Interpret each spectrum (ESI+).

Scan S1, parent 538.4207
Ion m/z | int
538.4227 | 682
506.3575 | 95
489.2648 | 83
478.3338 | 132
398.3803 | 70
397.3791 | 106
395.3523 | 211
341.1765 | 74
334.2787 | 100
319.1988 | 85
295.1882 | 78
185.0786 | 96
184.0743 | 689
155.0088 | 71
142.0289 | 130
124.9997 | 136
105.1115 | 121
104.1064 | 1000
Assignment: Likely formula C28H60NO6P ([M+H]+, ion C28H61NO6P+). Likely class: Glycerophospholipids. Confidence 0.80. Observed at 10.4 min.
Fragment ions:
104.1064: C5H14NO+
124.9997: C2H6O4P+
155.0088: C3H8O5P+
395.3523: C25H47O3+
538.4227: precursor

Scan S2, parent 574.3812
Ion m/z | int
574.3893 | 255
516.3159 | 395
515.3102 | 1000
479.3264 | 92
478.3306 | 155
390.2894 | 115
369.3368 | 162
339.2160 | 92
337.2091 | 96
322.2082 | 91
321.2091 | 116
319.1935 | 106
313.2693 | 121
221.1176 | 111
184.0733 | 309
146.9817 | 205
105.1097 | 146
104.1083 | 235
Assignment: A weak lead: LPC 20:0, C28H58NO7P, [M+Na]+. Confidence 0.59. Observed at 10.1 min.
Fragment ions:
146.9817: C2H5NaO4P+
221.1176: C13H17O3+
369.3368: C23H45O3+
478.3306: C24H49NO6P+
515.3102: C25H49NaO7P+
574.3893: precursor

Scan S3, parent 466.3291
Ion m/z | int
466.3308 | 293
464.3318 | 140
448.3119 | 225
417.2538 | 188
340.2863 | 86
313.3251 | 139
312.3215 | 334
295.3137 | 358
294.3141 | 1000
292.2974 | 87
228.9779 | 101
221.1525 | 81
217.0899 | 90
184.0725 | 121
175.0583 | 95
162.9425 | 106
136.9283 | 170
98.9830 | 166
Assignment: A weak lead: LPE O-18:1, C23H48NO6P, [M+H]+. Observed at 9.8 min.

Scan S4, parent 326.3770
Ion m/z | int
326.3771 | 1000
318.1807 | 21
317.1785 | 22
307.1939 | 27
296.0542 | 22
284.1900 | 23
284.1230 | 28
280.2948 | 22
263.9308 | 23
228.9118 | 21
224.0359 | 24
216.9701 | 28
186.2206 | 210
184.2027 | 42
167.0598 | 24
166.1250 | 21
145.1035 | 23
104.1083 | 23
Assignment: [M]+ of C22H48N; a weak lead is Didecyl-dimethylammonium, CCCCCCCCCC[N+](C)(C)CCCCCCCCCC or something close to it. Observed at 10.4 min.

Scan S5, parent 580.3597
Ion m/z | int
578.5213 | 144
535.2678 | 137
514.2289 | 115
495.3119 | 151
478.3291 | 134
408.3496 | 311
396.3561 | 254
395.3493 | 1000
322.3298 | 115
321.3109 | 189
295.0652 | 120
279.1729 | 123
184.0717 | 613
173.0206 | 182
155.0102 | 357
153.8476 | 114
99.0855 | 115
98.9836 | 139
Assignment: Best ion formula, uncertain: C28H55NO9P+. Likely class: Glycerophospholipids. Confidence 0.80. Observed at 10.2 min.
Fragment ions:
98.9836: H4O4P+
155.0102: C3H8O5P+
173.0206: C3H10O6P+
395.3493: C25H47O3+
478.3291: C24H49NO6P+
495.3119: C27H46NO5P+•

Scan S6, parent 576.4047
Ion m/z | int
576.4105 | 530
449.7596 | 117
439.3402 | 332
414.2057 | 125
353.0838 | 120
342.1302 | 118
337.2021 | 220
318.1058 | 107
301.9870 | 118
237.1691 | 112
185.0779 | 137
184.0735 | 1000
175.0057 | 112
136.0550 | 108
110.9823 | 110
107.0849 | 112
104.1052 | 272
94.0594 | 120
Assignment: Best ion formula, uncertain: C30H59NO7P+. A better scan would help confirm this. Observed at 9.9 min.

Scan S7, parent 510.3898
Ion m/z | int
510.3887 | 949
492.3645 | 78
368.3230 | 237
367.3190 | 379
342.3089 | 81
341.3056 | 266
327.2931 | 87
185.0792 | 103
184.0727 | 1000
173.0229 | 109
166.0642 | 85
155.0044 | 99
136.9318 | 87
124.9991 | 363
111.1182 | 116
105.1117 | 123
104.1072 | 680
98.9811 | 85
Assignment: Likely formula C26H56NO6P ([M+H]+, ion C26H57NO6P+). Likely class: Glycerophospholipids. Confidence 0.99. Observed at 9.6 min.
Fragment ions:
104.1072: C5H14NO+
124.9991: C2H6O4P+
341.3056: C21H41O3+
367.3190: C23H43O3+
510.3887: precursor

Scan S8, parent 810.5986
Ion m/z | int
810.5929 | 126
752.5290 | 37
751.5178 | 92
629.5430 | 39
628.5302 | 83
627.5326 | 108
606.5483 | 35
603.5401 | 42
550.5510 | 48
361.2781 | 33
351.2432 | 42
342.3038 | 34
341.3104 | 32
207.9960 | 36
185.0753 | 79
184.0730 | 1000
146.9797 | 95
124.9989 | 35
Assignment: Likely the lipid PC 38:4 (C46H84NO8P, [M+H]+). Confidence 0.84. Observed at 9.7 min.
Fragment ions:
550.5510: C36H72NO2+
627.5326: C41H71O4+
628.5302: C40H70NO4+
810.5929: precursor

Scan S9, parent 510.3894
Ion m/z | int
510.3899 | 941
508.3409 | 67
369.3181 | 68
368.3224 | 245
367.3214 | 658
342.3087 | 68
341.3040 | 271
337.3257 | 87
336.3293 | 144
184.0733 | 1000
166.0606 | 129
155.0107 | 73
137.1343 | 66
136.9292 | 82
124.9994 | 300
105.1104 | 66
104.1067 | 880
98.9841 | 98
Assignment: Likely formula C26H56NO6P ([M+H]+, ion C26H57NO6P+). Likely class: Glycerophospholipids. Confidence 0.81. Observed at 9.5 min.
Fragment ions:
98.9841: H4O4P+
104.1067: C5H14NO+
124.9994: C2H6O4P+
155.0107: C3H8O5P+
341.3040: C21H41O3+
367.3214: C23H43O3+

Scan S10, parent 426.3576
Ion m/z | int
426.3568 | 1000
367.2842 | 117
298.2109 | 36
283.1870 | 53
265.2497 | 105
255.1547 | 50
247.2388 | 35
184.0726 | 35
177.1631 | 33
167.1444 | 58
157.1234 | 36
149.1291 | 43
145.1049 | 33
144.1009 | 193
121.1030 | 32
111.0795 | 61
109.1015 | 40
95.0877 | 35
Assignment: The ion is C25H48NO4+. Observed at 9.5 min.

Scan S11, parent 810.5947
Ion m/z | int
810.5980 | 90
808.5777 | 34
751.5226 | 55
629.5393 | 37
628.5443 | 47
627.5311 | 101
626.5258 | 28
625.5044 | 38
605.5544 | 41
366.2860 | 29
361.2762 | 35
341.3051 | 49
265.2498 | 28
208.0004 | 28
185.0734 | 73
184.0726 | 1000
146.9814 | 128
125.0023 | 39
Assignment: Likely the lipid PC 38:4 (C46H84NO8P, [M+H]+). A better scan would help confirm this. Confidence 0.77. Observed at 9.8 min.
Fragment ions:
341.3051: C21H41O3+
627.5311: C41H71O4+
751.5226: C43H76O8P+
810.5980: precursor

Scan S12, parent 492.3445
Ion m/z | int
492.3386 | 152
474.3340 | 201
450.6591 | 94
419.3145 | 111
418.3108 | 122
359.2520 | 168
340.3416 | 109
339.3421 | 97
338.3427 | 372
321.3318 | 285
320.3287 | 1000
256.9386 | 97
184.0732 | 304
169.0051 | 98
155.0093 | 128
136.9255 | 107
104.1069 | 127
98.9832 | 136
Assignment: Best ion formula, uncertain: C25H51NO6P+. Confidence 0.87. Observed at 9.8 min.
Fragment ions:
98.9832: H4O4P+
104.1069: C5H14NO+
155.0093: C3H8O5P+
169.0051: C7H6O3P+
320.3287: C22H42N+
338.3427: C22H44NO+
474.3340: C25H49NO5P+
492.3386: precursor

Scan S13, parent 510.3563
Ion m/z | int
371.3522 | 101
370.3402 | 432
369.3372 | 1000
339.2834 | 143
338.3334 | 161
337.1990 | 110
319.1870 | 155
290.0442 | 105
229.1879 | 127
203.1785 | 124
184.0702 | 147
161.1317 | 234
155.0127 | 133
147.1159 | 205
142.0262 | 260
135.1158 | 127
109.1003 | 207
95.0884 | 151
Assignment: Best ion formula, uncertain: C25H53NO7P+. A better scan would help confirm this. Confidence 0.75. Observed at 10.1 min.
Fragment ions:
109.1003: C8H13+
135.1158: C10H15+
142.0262: C2H9NO4P+
147.1159: C11H15+
161.1317: C12H17+
203.1785: C15H23+
369.3372: C23H45O3+
371.3522: C23H47O3+

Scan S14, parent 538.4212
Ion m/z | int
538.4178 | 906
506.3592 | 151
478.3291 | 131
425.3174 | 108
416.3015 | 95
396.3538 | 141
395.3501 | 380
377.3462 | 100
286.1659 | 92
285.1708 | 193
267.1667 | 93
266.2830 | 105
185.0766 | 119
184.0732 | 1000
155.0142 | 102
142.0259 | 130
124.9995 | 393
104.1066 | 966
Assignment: A weak lead: LPC O-20:0, C28H60NO6P, [M+H]+. Confidence 0.61. Observed at 10.3 min.
Fragment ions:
104.1066: C5H14NO+
124.9995: C2H6O4P+
142.0259: C2H9NO4P+
266.2830: C18H36N+
395.3501: C25H47O3+
425.3174: C25H46O3P+
538.4178: precursor

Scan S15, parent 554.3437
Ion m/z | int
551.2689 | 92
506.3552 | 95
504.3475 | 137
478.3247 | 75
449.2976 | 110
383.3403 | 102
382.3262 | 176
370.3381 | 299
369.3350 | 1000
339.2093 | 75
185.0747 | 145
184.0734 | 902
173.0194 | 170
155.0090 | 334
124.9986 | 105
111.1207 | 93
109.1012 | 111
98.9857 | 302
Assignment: A weak lead: LPS 20:0, C26H52NO9P, [M+H]+. Confidence 0.66. Observed at 10.0 min.
Fragment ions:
109.1012: C8H13+
124.9986: C2H6O4P+
155.0090: C3H8O5P+
173.0194: C3H10O6P+
369.3350: C23H45O3+
478.3247: C24H49NO6P+

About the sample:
Organism: Mus musculus
Mass spectrometer: maXis
Preparation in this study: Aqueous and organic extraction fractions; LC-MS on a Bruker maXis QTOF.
Extract: aqueous
Study: Mouse dataset
Tags: Mouse
